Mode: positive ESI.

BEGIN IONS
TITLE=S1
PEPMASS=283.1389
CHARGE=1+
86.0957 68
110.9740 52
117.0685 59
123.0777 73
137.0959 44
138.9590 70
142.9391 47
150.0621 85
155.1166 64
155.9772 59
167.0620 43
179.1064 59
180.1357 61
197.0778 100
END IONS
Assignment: Low-mass fragments fit 86.0957 C5H12N+. Often a marker: 86.0957 (leucine or isoleucine immonium); isomers are possible.

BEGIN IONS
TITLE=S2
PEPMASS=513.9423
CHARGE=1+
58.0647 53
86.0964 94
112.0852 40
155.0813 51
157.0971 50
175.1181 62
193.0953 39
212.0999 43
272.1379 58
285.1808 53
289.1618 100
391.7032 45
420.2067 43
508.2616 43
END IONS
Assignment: Low-mass fragments fit 157.0971 C7H13N2O2+, 155.0813 C7H11N2O2+, 86.0964 C5H12N+, 58.0647 C3H8N+. Often a marker: 86.0964 (leucine or isoleucine immonium); isomers are possible.

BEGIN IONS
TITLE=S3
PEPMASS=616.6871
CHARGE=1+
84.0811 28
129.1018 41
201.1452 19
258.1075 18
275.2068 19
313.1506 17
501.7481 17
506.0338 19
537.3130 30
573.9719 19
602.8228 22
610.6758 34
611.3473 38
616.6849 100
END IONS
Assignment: Low-mass fragments fit 84.0811 C5H10N+. Often a marker: 84.0811 (lysine or pipecolate immonium); isomers are possible.

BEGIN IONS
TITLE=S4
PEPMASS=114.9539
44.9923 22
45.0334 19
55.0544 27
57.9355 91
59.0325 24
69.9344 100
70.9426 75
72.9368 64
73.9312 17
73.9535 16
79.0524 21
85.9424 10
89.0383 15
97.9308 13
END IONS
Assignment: Likely inorganic or metal-containing ion. Confidence 0.80.

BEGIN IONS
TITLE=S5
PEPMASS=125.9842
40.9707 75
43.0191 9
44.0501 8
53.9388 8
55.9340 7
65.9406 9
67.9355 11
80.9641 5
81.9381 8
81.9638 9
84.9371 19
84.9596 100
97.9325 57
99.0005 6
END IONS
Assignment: Likely inorganic or metal-containing ion. Confidence 0.80.

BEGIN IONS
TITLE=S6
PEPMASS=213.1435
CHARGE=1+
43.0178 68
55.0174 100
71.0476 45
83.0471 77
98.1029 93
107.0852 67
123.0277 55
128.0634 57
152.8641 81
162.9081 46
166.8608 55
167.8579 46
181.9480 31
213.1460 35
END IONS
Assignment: Low-mass fragments fit 107.0852 C8H11+.

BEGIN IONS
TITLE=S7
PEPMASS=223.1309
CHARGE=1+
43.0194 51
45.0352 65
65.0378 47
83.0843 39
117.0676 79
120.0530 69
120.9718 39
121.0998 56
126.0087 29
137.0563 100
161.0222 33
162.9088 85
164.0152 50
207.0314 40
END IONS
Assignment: Low-mass fragments fit 65.0378 C5H5+.

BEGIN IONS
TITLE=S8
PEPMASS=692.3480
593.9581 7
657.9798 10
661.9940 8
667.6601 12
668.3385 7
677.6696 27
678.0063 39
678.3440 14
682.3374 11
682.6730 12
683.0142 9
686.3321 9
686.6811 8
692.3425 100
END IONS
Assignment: No confident match or formula.

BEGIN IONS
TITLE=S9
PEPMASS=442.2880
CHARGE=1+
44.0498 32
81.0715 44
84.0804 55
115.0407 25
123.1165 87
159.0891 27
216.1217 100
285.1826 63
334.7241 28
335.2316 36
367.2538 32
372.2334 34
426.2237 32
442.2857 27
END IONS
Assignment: Low-mass fragments fit 123.1165 C9H15+, 84.0804 C5H10N+, 44.0498 C2H6N+. Often a marker: 84.0804 (lysine or pipecolate immonium); isomers are possible.

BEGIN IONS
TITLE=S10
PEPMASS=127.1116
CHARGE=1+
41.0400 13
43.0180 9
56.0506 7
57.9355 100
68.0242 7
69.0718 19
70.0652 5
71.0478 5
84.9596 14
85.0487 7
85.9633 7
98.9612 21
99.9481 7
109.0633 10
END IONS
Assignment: Low-mass fragments fit 70.0652 C4H8N+, 43.0180 C2H3O+.

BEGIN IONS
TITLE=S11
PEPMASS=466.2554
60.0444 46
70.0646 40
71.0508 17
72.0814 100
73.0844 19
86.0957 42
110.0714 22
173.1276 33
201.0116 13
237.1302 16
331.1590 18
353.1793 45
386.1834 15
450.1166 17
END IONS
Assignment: Low-mass fragments fit 86.0957 C5H12N+, 72.0814 C4H10N+, 70.0646 C4H8N+, 60.0444 C2H6NO+. Often a marker: 86.0957 (leucine or isoleucine immonium), 70.0646 (proline immonium); isomers are possible.

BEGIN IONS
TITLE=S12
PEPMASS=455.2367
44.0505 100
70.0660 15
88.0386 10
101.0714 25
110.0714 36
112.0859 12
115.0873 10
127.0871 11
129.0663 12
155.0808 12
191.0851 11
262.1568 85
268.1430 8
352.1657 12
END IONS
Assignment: Low-mass fragments fit 127.0871 C6H11N2O+, 101.0714 C4H9N2O+, 88.0386 C3H6NO2+.

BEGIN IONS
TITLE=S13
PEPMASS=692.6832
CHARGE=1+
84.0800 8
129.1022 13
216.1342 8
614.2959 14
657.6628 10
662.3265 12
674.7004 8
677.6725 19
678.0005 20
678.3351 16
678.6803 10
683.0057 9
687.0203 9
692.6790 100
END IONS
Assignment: Low-mass fragments fit 129.1022 C6H13N2O+, 84.0800 C5H10N+. Often a marker: 84.0800 (lysine or pipecolate immonium); isomers are possible.

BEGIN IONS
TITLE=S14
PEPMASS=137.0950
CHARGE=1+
43.0180 75 C2H3O+
43.0541 33 C3H7+
57.0330 46 C3H5O+
65.0397 26
66.0468 28
67.0545 100 C5H7+
77.0390 98 C6H5+
79.0540 70 C6H7+
81.0408 26
81.0691 28 C6H9+
81.9379 30
82.0642 36
95.0838 37
119.0850 31 C9H11+
END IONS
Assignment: Ion formula probably C9H13O+. Confidence 0.85.

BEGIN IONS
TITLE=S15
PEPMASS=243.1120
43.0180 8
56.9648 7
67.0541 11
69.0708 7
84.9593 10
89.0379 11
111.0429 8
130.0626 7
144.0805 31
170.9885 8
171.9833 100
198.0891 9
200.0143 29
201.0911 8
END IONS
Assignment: Ion formula probably C14H15N2O2+. Some main peaks are unassigned, so the spectrum may be mixed.

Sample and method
Sample origin: Homo sapiens
Acquired on: 6545 Q-TOF LC/MS
Data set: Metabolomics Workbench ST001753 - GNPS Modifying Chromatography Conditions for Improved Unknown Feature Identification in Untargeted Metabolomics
